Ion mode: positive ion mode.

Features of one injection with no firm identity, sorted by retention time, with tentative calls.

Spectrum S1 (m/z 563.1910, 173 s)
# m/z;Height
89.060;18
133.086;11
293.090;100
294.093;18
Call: By mass alone: 133.086 C6H13O3+, 89.060 C4H9O2+. Formula: undetermined. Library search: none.

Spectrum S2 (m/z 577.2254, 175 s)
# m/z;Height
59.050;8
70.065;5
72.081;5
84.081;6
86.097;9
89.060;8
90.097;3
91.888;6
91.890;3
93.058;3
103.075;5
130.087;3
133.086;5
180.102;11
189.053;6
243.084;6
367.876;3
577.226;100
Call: By mass alone: 133.086 C6H13O3+, 130.087 C6H12NO2+, 103.075 C5H11O2+, 89.060 C4H9O2+, 86.097 C5H12N+, 84.081 C5H10N+, 72.081 C4H10N+, 70.065 C4H8N+, 59.050 C3H7O+. Formula: undetermined. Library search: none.

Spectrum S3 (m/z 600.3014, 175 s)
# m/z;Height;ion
70.065;13;
81.034;8;C5H5O+
86.096;11;
116.071;13;
121.065;9;C8H9O+
151.075;9;C9H11O2+
163.075;21;C10H11O2+
167.070;100;C9H11O3+
168.073;9;
181.086;9;C10H13O3+
192.771;8;
193.087;23;C11H13O3+
205.086;8;C12H13O3+
285.131;15;
355.154;8;
387.181;8;
405.191;18;C22H29O7+
458.102;8;
Call: Ion formula probably C29H46NO12+.

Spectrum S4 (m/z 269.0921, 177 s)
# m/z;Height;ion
99.044;4;
125.096;5;
180.081;12;C13H10N+
208.076;7;C14H10NO+
210.092;7;C14H12NO+
224.071;28;C14H10NO2+
225.075;5;
226.086;100;C14H12NO2+
227.090;18;
254.081;4;
269.092;75;precursor
Call: Likely formula C15H12N2O3 ([M+H]+, ion C15H13N2O3+). Class: Benzazepines.
Chance of each structure for C15H12N2O3 [M+H]+: 27% 2,3-Dihydroxycarbamazepine, NC(=O)N1c2ccccc2C=Cc2cc(O)c(O)cc21 | 73% other

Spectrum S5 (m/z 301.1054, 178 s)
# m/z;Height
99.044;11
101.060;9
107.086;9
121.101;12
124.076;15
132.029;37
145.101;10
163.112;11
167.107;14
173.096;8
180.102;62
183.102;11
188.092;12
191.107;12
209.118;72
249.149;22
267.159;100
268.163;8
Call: By mass alone: 167.107 C10H15O2+, 163.112 C11H15O+, 145.101 C11H13+, 124.076 C7H10NO+, 121.101 C9H13+, 107.086 C8H11+, 101.060 C5H9O2+, 99.044 C5H7O2+. Formula: undetermined. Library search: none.

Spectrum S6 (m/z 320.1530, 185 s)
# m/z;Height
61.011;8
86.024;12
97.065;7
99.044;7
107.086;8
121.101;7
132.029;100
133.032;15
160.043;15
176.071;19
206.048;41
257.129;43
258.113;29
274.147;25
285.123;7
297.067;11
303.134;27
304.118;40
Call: Precursor loses CH2O2 to 274.147. By mass alone: 121.101 C9H13+, 107.086 C8H11+, 99.044 C5H7O2+, 97.065 C6H9O+, 86.024 C3H4NO2+. Formula: undetermined. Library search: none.

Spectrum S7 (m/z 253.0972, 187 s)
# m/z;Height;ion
208.076;27;C14H10NO+
209.078;4;
210.092;100;C14H12NO+
211.095;17;
236.071;3;
253.097;78;precursor
Call: [M+H]+ of C15H12N2O2; best candidate, uncertain: Oxcarbazepine, NC(=O)N1c2ccccc2CC(=O)c2ccccc21.
Chance of each structure for C15H12N2O2 [M+H]+: 55% Oxcarbazepine, NC(=O)N1c2ccccc2CC(=O)c2ccccc21 | 10% NC(=O)N1C2=CC3OC3C=C2C=Cc2ccccc21 | 4% Carbamazepine-10,11-epoxide, NC(=O)N1c2ccccc2C2OC2c2ccccc21 | 3% 2-Hydroxycarbamazepine, NC(=O)N1c2ccccc2C=Cc2cc(O)ccc21 | 28% other

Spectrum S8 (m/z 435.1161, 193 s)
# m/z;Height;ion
91.889;3;
157.011;17;C4H6NaO5+
167.070;3;
180.102;5;C10H14NO2+
192.081;3;
193.086;5;C11H13O3+
211.097;4;C11H15O4+
259.084;48;C15H12N2NaO+
260.088;7;
301.095;86;C17H14N2NaO2+
302.098;15;
331.105;15;C18H16N2NaO3+
332.108;3;
389.111;3;
390.113;3;
399.096;3;
417.106;4;C21H18N2NaO6+
435.116;100;precursor
Call: Likely formula C21H20N2O7 ([M+Na]+, ion C21H20N2NaO7+). This ion alone may not settle the call.

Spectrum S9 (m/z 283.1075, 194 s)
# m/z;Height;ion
180.081;7;C13H10N+
197.084;4;
208.076;12;C14H10NO+
225.078;37;C14H11NO2+•
226.082;5;
231.138;3;
238.086;44;C15H12NO2+
239.092;9;
240.102;100;C15H14NO2+
241.105;19;
283.108;85;precursor
Call: Likely formula C16H14N2O3 ([M+H]+, ion C16H15N2O3+).
Chance of each structure for C16H14N2O3 [M+H]+: 27% 3-hydroxy-2-methoxybenzo[b][1]benzazepine-11-carboxamide, COc1cc2c(cc1O)C=Cc1ccccc1N2C(N)=O | 3% 3-hydroxy-4-methoxybenzo[b][1]benzazepine-11-carboxamide, COc1c(O)ccc2c1C=Cc1ccccc1N2C(N)=O | 70% other

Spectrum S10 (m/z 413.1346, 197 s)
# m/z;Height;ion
125.096;4;
192.081;100;C14H10N+
193.084;15;
194.097;25;C14H12N+
195.100;3;
220.076;55;C15H10NO+
221.079;11;
237.102;68;C15H13N2O+
238.106;10;
279.113;8;C17H15N2O2+
303.113;9;C19H15N2O2+
377.113;4;
395.124;7;C21H19N2O6+
Call: [M+H]+ of C21H20N2O7; best candidate, uncertain: carbamazepine N-glucuronide, O=C(O)C1OC(NC(=O)N2c3ccccc3C=Cc3ccccc32)C(O)C(O)C1O. Class: Benzazepines.
Chance of each structure for C21H20N2O7 [M+H]+: 54% carbamazepine N-glucuronide, O=C(O)C1OC(NC(=O)N2c3ccccc3C=Cc3ccccc32)C(O)C(O)C1O | 3% O=C(O)C1OC(O)C(NC(=O)N2c3ccccc3C=Cc3ccccc32)C(O)C1O (in silico) | 43% other

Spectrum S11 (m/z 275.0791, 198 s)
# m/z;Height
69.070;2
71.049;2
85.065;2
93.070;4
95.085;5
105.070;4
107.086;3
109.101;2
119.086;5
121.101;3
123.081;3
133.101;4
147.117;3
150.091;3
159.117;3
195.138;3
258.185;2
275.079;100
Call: Composition C15H12N2NaO2+; not identified further. This ion alone may not settle the call.

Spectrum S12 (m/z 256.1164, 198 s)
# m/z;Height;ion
86.060;4;
95.086;3;
105.034;4;
149.060;16;
150.063;4;
155.107;5;
169.086;5;
180.081;68;C13H10N+
181.084;25;
194.097;100;C14H12N+
195.100;39;
196.104;3;
210.091;4;
212.107;4;
237.102;4;
238.086;18;
239.090;6;
Call: Ion formula probably C16H18NS+.

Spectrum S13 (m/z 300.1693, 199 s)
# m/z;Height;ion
132.029;23;
180.081;41;C13H10N+
188.092;8;
194.097;86;C14H12N+
195.100;13;
212.107;9;C14H14NO+
223.133;8;
227.128;8;
237.102;9;C15H13N2O+
238.086;32;
239.090;7;
254.101;6;
255.113;100;C15H15N2O2+
256.097;78;
256.116;17;
257.100;16;
265.143;10;
283.154;8;
Call: Ion formula probably C17H22N3O2+.

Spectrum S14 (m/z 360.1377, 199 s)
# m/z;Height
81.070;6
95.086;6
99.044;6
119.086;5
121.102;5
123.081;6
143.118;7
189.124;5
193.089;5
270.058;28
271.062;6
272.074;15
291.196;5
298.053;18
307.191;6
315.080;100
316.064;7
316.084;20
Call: Precursor loses C2H7N to 315.080. Formula candidates: C18H22N3O3S+ (score 0.75, explains 67%). Top candidate: [M+H]+ of C18H21N3O3S. If C18H22N3O3S+: main product ions: 315.080 C16H15N2O3S+, 272.074 C15H14NO2S+, 270.058 C15H12NO2S+, 193.089 C8H17O3S+, 189.124 C8H17N2O3+, 143.118 C7H15N2O+, 123.081 C8H11O+, 121.102 C9H13+, 119.086 C9H11+, 99.044 C5H7O2+, 95.086 C7H11+, 81.070 C6H9+. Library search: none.

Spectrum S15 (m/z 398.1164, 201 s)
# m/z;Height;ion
88.039;18;C3H6NO2+
130.050;32;C5H8NO3+
224.053;100;C14H10NS+
225.056;18;
226.069;11;C14H12NS+
250.068;24;C16H12NS+
265.080;11;C16H13N2S+
267.059;15;C15H11N2OS+
269.074;31;C15H13N2OS+
293.074;32;C17H13N2OS+
294.059;13;C17H12NO2S+
294.078;11;
310.101;54;C17H16N3OS+
311.085;27;C17H15N2O2S+
311.104;14;
353.095;33;C19H17N2O3S+
356.106;23;C18H18N3O3S+
398.117;15;precursor
Call: Ion formula probably C20H20N3O4S+.
Chance of each structure for C20H19N3O4S [M+H]+: 11% NC(=O)CCC(NC(=O)Cc1ccc2sc(-c3ccccc3)nc2c1)C(=O)O (in silico) | 89% other

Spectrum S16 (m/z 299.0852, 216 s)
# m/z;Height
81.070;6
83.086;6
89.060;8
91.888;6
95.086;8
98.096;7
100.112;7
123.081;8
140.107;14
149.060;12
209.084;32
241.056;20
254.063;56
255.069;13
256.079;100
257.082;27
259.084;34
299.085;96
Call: Precursor loses HNCO to 256.079, CH3NO to 254.063. By mass alone: 98.096 C6H12N+, 95.086 C7H11+, 89.060 C4H9O2+, 83.086 C6H11+, 81.070 C6H9+. Formula: undetermined. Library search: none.

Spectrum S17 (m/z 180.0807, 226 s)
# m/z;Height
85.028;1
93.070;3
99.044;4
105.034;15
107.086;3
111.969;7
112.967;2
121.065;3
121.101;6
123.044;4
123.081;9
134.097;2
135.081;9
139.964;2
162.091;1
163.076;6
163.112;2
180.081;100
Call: Formula: undetermined. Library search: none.

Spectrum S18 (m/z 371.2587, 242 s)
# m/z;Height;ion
81.070;21;C6H9+
93.070;26;C7H9+
95.086;22;C7H11+
107.086;27;C8H11+
121.101;19;C9H13+
133.102;19;C10H13+
145.102;33;C11H13+
147.117;24;C11H15+
159.117;24;C12H15+
215.180;27;C16H23+
309.258;94;C23H33+
335.237;70;C24H31O+
336.240;20;
337.253;28;
353.248;100;C24H33O2+
354.251;35;
355.264;100;
371.258;71;precursor
Call: Composition C24H35O3+; not identified further. Class: Steroids and steroid derivatives.

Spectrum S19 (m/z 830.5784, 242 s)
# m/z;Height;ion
209.133;5;C16H17+
235.148;8;C18H19+
245.154;8;C16H21O2+
253.159;9;C18H21O+
271.169;23;C18H23O2+
317.226;8;C24H29+
335.237;38;C24H31O+
336.241;9;
353.248;100;C24H33O2+
354.251;23;
371.258;41;C24H35O3+
372.262;9;
389.269;66;C24H37O4+
390.272;17;
407.279;21;C24H39O5+
408.284;5;
424.306;17;C24H42NO5+
425.309;5;
Call: Likely formula C24H38O5 ([2M+NH4]+, ion C48H80NO10+). This ion alone may not settle the call.

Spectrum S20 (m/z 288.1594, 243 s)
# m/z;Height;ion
59.050;27;C3H7O+
69.070;8;C5H9+
81.070;7;C6H9+
83.086;7;C6H11+
86.097;5;C5H12N+
90.977;9;
93.070;10;C7H9+
95.086;8;C7H11+
97.101;4;C7H13+
107.086;5;C8H11+
112.076;9;C6H10NO+
121.101;5;C9H13+
137.060;20;C8H9O2+
147.117;5;C11H15+
203.071;100;C12H11O3+
204.074;11;
217.195;6;
288.159;59;precursor
Call: Composition C17H22NO3+; not identified further. This scan alone may not settle the call.

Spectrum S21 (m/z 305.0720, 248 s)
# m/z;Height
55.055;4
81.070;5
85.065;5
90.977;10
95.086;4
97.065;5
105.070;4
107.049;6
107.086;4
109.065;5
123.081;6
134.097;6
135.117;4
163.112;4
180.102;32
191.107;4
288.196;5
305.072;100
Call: Composition C16H14N2NaOS+; not identified further. This ion alone may not settle the call.

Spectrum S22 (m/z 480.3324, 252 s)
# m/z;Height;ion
95.086;12;C7H11+
107.086;16;C8H11+
109.101;13;C8H13+
127.039;12;C6H7O3+
133.101;14;C10H13+
135.117;9;C10H15+
145.102;12;C11H13+
157.101;8;C12H13+
159.117;26;C12H15+
161.133;15;C12H17+
173.133;9;C13H17+
253.196;8;C19H25+
281.227;15;
299.164;15;
409.274;100;C27H37O3+
410.278;33;
411.289;11;
427.286;15;C27H39O4+
Call: Likely formula C27H42O6 ([M+NH4]+, ion C27H46NO6+). Class: Steroids and steroid derivatives.

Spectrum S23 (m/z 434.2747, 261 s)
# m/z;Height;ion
67.055;20;C5H7+
83.086;11;C6H11+
95.086;13;C7H11+
97.101;24;C7H13+
107.086;11;C8H11+
109.101;58;C8H13+
125.096;54;C8H13O+
139.051;27;
155.107;10;C9H15O2+
171.102;11;C9H15O3+
173.117;18;C9H17O3+
189.113;38;C9H17O4+
207.092;11;
227.128;100;C12H19O4+
228.131;18;
229.144;47;C12H21O4+
245.139;35;C12H21O5+
399.238;54;C21H35O7+
Call: Ion formula probably C21H40NO8+.

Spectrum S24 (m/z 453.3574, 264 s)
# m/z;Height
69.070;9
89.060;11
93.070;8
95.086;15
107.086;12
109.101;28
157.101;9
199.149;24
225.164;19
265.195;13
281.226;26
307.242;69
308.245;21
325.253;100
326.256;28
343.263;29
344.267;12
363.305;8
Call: Composition C27H49O5+; not identified further. Some main peaks are unassigned, so the spectrum may be mixed.

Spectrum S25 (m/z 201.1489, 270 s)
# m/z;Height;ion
57.070;41;C4H9+
71.013;63;C3H3O2+
81.070;7;C6H9+
83.086;4;C6H11+
89.023;100;C3H5O3+
90.027;6;
91.889;10;
95.086;18;C7H11+
107.086;5;C8H11+
109.101;12;C8H13+
115.979;8;
123.081;7;C8H11O+
124.084;5;
128.143;30;
131.975;28;
149.985;7;
155.975;5;
159.969;12;
Call: Likely formula C11H20O3 ([M+H]+, ion C11H21O3+).
Chance of each structure for C11H20O3 [M+H]+: 16% octyl 3-oxopropanoate, CCCCCCCCOC(=O)CC=O | 84% other
